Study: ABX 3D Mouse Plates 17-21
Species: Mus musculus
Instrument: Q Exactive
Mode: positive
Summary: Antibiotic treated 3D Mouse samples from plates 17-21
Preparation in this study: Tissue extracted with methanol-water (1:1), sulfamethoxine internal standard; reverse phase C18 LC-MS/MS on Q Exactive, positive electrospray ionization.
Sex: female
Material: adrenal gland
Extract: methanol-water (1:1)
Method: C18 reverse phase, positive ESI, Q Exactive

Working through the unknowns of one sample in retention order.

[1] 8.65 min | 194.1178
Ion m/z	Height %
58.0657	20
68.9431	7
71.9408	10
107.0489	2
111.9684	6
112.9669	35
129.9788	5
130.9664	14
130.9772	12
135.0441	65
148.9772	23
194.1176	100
Tentatively (4-carboxyphenyl)methyl-trimethylazanium, C[N+](C)(C)Cc1ccc(C(=O)O)cc1 (C11H16NO2, [M]+).

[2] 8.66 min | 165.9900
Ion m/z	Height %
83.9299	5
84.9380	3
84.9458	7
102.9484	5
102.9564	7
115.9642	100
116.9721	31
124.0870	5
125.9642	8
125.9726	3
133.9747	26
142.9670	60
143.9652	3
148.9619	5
Reads as inorganic or metal-containing ion.

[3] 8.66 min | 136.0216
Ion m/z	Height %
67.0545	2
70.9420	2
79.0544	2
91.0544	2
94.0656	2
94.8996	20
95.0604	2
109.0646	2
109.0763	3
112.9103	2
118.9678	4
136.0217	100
Reads as inorganic or metal-containing ion. This scan alone may not settle the call.

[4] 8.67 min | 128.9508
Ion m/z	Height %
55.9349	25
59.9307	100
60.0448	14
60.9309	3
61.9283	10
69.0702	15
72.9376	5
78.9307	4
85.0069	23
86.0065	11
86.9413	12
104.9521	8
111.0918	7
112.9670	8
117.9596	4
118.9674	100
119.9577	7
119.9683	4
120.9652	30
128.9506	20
Reads as inorganic or metal-containing ion.

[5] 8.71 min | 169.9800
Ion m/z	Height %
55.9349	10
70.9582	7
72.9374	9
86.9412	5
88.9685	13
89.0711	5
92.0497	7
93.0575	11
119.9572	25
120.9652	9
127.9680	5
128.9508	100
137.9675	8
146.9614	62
Reads as inorganic or metal-containing ion.

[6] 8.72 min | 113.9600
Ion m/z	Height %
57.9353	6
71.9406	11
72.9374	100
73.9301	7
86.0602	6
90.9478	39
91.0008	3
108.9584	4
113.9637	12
Reads as inorganic or metal-containing ion.

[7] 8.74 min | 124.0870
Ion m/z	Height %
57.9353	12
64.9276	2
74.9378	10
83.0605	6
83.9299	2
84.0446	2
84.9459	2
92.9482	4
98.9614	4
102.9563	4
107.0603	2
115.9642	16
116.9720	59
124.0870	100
Reads as inorganic or metal-containing ion.

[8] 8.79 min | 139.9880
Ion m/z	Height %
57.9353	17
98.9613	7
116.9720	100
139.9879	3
Reads as inorganic or metal-containing ion.

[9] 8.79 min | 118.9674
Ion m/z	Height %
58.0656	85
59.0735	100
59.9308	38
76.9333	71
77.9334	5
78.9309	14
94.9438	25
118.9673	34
Reads as inorganic or metal-containing ion.

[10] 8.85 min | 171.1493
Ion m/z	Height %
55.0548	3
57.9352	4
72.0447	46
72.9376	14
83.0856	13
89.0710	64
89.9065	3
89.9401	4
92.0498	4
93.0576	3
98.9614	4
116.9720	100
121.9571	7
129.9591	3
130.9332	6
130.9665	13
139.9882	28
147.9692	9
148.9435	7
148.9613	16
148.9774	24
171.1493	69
C9H19N2O+; most likely C9H18N2O as [M+H]+. No structure assigned.

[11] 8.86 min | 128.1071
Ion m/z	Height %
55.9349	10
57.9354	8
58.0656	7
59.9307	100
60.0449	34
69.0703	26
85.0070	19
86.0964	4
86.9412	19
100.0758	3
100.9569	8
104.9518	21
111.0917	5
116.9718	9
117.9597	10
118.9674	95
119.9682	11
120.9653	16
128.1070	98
Tentative composition C7H14NO+. Some main peaks are unassigned, so the spectrum may be mixed.

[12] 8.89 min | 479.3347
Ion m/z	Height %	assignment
57.0703	3	C4H9+
75.8759	2
139.0365	12	C5H8NaO3+
148.8085	2
195.0627	3	C8H12NaO4+
303.3403	3
341.3040	6	C21H41O3+
393.9487	2
440.8555	3
479.3343	100	C26H48NaO6+ (precursor)
Tentative composition C26H48NaO6+.

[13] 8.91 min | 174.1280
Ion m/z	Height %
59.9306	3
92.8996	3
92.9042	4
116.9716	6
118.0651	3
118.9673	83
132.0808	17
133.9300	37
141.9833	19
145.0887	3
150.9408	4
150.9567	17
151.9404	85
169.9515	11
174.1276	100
Tentative composition C12H16N+. This spectrum alone may not be enough to confirm it. Some main peaks are unassigned, so the spectrum may be mixed.

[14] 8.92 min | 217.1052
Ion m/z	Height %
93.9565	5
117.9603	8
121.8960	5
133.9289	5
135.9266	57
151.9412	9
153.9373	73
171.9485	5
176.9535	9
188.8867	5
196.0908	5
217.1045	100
Reads as inorganic or metal-containing ion.

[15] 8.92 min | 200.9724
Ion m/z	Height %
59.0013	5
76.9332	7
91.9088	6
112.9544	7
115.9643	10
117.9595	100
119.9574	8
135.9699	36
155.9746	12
Reads as inorganic or metal-containing ion.

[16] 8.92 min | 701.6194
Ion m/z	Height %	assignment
91.0541	4	C7H7+
95.0854	4
105.0700	58	C8H9+
117.0699	47	C9H9+
122.0966	3
131.0853	46	C10H11+
143.0857	7	C11H11+
145.1015	14	C11H13+
157.1023	4
173.1320	5	C13H17+
187.1476	6	C14H19+
214.9905	3
215.1783	4
263.0750	4
355.3005	21	C25H39O+
367.3006	5	C26H39O+
384.3268	100	C26H42NO+
385.3271	14
401.3525	83	C26H45N2O+
402.3583	4
480.2256	5
558.8595	4
665.6029	6
Tentatively CCCCCCC(O)CCCCCCCCCCC(=O)NCc1cccc(CNC(=O)CCCCCCCCCCC(O)CCCCCC)c1 or a related isomer (C44H80N2O4, [M+H]+). Likely class: Fatty Acyls.
Ranked candidates for C44H80N2O4 [M+H]+: 0.53 CCCCCCC(O)CCCCCCCCCCC(=O)NCc1cccc(CNC(=O)CCCCCCCCCCC(O)CCCCCC)c1 | 0.47 none of these
